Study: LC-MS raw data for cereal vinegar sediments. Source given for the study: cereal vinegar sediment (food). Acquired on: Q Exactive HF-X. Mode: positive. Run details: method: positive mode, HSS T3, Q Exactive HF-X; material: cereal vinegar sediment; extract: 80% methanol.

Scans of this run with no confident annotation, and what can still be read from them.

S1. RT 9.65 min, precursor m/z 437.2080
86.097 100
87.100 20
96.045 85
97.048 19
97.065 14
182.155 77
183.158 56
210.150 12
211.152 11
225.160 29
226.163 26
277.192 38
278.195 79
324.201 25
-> By mass alone: 97.065 C6H9O+, 96.045 C5H6NO+, 86.097 C5H12N+.

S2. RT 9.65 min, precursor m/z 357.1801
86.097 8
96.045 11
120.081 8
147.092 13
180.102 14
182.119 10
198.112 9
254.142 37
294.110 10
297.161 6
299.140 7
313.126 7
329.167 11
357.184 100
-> Tentative composition C20H25N2O4+. May be an in-source fragment.
Annotated peaks: 86.097 C5H12N+; 96.045 C5H6NO+; 120.081 C8H10N+; 147.092 C9H11N2+; 180.102 C10H14NO2+; 182.119 C10H16NO2+; 254.142 C16H18N2O+•; 297.161 C18H21N2O2+; 299.140 C17H19N2O3+; 357.184 C20H25N2O4+ (precursor)

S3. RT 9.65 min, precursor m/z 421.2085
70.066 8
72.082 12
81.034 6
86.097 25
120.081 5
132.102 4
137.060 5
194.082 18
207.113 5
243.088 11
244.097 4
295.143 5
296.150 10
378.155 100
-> By mass alone: 86.097 C5H12N+, 81.034 C5H5O+, 72.082 C4H10N+, 70.066 C4H8N+.

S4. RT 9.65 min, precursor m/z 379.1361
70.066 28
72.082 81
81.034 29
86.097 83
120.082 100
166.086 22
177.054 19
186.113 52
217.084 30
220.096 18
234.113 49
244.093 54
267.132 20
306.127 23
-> Losses from the precursor: C6H10O5 to 217.084. By mass alone: 120.082 C8H10N+, 86.097 C5H12N+, 81.034 C5H5O+, 72.082 C4H10N+, 70.066 C4H8N+.

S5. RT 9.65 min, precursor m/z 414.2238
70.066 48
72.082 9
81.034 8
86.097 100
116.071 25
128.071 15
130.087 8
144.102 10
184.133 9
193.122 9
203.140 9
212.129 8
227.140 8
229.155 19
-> By mass alone: 130.087 C6H12NO2+, 128.071 C6H10NO2+, 116.071 C5H10NO2+, 86.097 C5H12N+, 81.034 C5H5O+, 72.082 C4H10N+, 70.066 C4H8N+. Tentative formulas, best first: C19H32N3O7+ (score 0.12, explains 72%).

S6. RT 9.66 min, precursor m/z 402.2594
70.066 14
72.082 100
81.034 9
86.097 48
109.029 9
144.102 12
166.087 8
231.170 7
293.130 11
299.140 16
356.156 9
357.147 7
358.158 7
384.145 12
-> Tentative composition C19H36N3O6+.
Annotated peaks: 70.066 C4H8N+; 72.082 C4H10N+; 81.034 C5H5O+; 86.097 C5H12N+; 109.029 C6H5O2+; 144.102 C7H14NO2+; 166.087 C9H12NO2+

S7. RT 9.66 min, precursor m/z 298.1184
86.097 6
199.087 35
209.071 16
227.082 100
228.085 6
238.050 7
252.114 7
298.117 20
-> Tentatively Cc1nc(C(=O)NC(C)C(=O)O)cc2c1[nH]c1ccccc12 (C16H15N3O3, [M+H]+).
Annotated peaks: 199.087 C12H11N2O+; 209.071 C13H9N2O+; 227.082 C13H11N2O2+; 238.050 C14H8NO3+; 252.114 C15H14N3O+; 298.117 C16H16N3O3+ (precursor)
Candidates for C16H15N3O3 [M+H]+, with the chance of each: Cc1nc(C(=O)NC(C)C(=O)O)cc2c1[nH]c1ccccc12, p=56%; not listed, p=44%

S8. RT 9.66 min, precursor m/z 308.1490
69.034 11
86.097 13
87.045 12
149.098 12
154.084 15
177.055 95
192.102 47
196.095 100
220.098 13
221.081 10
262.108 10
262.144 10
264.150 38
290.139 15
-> Losses from the precursor: H2O to 290.139, C2H6O to 262.108. By mass alone: 87.045 C4H7O2+, 86.097 C5H12N+, 69.034 C4H5O+.

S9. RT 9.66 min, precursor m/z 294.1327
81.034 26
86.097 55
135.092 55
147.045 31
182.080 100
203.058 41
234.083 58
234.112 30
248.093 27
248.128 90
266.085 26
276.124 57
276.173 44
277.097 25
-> Tentative composition C15H20NO5+. Another ion of the same compound would help confirm this.

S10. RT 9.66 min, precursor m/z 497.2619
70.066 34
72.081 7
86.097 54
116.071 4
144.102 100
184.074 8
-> By mass alone: 144.102 C7H14NO2+, 86.097 C5H12N+, 72.081 C4H10N+, 70.066 C4H8N+. Tentative formulas, best first: C26H38N2NaO6+ (score 0.09, explains 82%).

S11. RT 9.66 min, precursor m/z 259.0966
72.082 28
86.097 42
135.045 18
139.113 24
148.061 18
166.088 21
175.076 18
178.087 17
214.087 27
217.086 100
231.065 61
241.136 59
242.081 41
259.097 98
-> By mass alone: 139.113 C9H15O+, 86.097 C5H12N+, 72.082 C4H10N+.

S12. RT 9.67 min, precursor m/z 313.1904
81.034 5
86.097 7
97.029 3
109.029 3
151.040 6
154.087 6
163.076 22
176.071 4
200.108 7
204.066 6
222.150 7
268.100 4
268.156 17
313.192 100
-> By mass alone: 154.087 C8H12NO2+, 109.029 C6H5O2+, 97.029 C5H5O2+, 86.097 C5H12N+, 81.034 C5H5O+.

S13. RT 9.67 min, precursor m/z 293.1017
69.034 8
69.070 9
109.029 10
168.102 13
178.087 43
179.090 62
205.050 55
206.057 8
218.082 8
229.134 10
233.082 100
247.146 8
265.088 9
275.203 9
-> Ion C15H17O6+, likely [M+H]+ of C15H16O6; structure open.
Annotated peaks: 69.034 C4H5O+; 69.070 C5H9+; 109.029 C6H5O2+; 205.050 C11H9O4+; 233.082 C13H13O4+

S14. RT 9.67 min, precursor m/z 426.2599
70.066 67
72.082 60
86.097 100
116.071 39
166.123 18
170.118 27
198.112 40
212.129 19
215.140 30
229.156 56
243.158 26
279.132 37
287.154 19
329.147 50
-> By mass alone: 170.118 C9H16NO2+, 166.123 C10H16NO+, 116.071 C5H10NO2+, 86.097 C5H12N+, 70.066 C4H8N+.

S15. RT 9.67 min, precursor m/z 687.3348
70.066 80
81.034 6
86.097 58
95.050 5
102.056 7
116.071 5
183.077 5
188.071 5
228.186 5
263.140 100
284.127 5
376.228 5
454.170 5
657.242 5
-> Ion C33H47N6O10+, likely [M+H]+ of C33H46N6O10; structure open. Likely class: Polypeptides.
Annotated peaks: 70.066 C4H8N+; 81.034 C5H5O+; 86.097 C5H12N+; 95.050 C6H7O+; 102.056 C4H8NO2+; 116.071 C5H10NO2+; 183.077 C8H11N2O3+; 188.071 C11H10NO2+; 263.140 C14H19N2O3+; 376.228 C25H30NO2+

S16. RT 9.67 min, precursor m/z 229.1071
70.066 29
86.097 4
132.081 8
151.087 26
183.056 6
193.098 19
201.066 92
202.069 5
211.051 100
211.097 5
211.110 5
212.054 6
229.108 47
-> By mass alone: 151.087 C8H11N2O+, 132.081 C9H10N+, 70.066 C4H8N+.

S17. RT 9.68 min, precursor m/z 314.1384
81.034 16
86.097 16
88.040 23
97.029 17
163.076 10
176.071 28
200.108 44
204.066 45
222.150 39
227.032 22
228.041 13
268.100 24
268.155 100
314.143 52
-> By mass alone: 97.029 C5H5O2+, 88.040 C3H6NO2+, 86.097 C5H12N+, 81.034 C5H5O+.

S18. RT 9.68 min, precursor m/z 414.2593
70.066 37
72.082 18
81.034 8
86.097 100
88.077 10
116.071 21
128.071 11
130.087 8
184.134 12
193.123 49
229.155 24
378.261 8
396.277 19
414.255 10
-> By mass alone: 130.087 C6H12NO2+, 128.071 C6H10NO2+, 116.071 C5H10NO2+, 88.077 C4H10NO+, 86.097 C5H12N+, 81.034 C5H5O+, 72.082 C4H10N+, 70.066 C4H8N+. Tentative formulas, best first: C20H36N3O6+ (score 0.47, explains 81%).

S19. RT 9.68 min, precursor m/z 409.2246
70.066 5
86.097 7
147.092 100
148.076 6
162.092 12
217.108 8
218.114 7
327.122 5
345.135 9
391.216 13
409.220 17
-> Losses from the precursor: H2O to 391.216. By mass alone: 147.092 C9H11N2+, 86.097 C5H12N+. Tentative formulas, best first: C22H34ClN2O3+ (score 0.10, explains 70%).

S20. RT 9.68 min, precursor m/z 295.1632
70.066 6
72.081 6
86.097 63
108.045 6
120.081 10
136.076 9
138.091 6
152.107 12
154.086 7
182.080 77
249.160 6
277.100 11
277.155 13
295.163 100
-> Losses from the precursor: H2O to 277.155. By mass alone: 86.097 C5H12N+, 72.081 C4H10N+, 70.066 C4H8N+.

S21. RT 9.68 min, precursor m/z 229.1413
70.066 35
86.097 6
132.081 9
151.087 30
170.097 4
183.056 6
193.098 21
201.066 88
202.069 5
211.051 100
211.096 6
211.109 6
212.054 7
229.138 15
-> By mass alone: 132.081 C9H10N+, 86.097 C5H12N+, 70.066 C4H8N+.

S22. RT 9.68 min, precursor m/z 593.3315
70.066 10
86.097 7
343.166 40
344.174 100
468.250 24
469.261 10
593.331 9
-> Ion C33H45N4O6+, likely [M+H]+ of C33H44N4O6; structure open. Likely class: Tetrapyrroles and derivatives.
Annotated peaks: 70.066 C4H8N+; 86.097 C5H12N+; 343.166 C19H23N2O4+; 344.174 C19H24N2O4+•; 468.250 C26H34N3O5+; 469.261 C28H37O6+; 593.331 C33H45N4O6+ (precursor)
Candidates for C33H44N4O6 [M+H]+, with the chance of each: CCC1=C(C)C(Cc2[nH]c(C=C3N=C(CC4NC(=O)C(C)C4CC)C(C)=C3CCC(=O)O)c(CCC(=O)O)c2C)NC1=O (in silico), p=16%; not listed, p=84%

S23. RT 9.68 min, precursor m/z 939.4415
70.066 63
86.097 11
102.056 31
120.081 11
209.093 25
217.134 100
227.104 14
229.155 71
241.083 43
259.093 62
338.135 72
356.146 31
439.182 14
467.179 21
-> By mass alone: 120.081 C8H10N+, 102.056 C4H8NO2+, 86.097 C5H12N+, 70.066 C4H8N+.

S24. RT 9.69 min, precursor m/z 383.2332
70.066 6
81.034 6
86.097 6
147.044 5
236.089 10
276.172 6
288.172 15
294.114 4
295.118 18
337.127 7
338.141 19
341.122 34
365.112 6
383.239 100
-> By mass alone: 86.097 C5H12N+, 81.034 C5H5O+, 70.066 C4H8N+.

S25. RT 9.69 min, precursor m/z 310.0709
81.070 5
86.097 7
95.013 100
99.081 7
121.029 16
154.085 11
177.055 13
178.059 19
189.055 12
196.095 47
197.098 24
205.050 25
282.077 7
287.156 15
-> Tentative composition C17H12NO5+.
Annotated peaks: 95.013 C5H3O2+; 121.029 C7H5O2+; 189.055 C11H9O3+; 205.050 C11H9O4+; 282.077 C16H12NO4+

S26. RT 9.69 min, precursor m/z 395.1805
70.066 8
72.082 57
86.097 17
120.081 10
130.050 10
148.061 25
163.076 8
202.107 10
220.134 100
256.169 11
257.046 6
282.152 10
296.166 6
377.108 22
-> Tentative composition C19H27N2O7+. Another ion of the same compound would help confirm this.
Annotated peaks: 70.066 C4H8N+; 72.082 C4H10N+; 86.097 C5H12N+; 120.081 C8H10N+; 130.050 C5H8NO3+; 148.061 C5H10NO4+; 163.076 C10H11O2+; 220.134 C13H18NO2+

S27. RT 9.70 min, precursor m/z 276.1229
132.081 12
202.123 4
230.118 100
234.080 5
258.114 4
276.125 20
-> Ion C15H18NO4+, likely [M+H]+ of C15H17NO4; structure open.
Annotated peaks: 132.081 C9H10N+; 202.123 C13H16NO+; 230.118 C14H16NO2+; 258.114 C15H16NO3+; 276.125 C15H18NO4+ (precursor)

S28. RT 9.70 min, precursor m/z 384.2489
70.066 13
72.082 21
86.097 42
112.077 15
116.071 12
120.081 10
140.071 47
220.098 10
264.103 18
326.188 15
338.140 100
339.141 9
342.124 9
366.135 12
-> Ion formula C19H34N3O5+; adduct and structure open. Another ion of the same compound would help confirm this.

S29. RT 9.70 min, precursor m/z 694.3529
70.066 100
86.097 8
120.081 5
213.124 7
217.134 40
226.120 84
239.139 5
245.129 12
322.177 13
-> By mass alone: 120.081 C8H10N+, 86.097 C5H12N+, 70.066 C4H8N+.
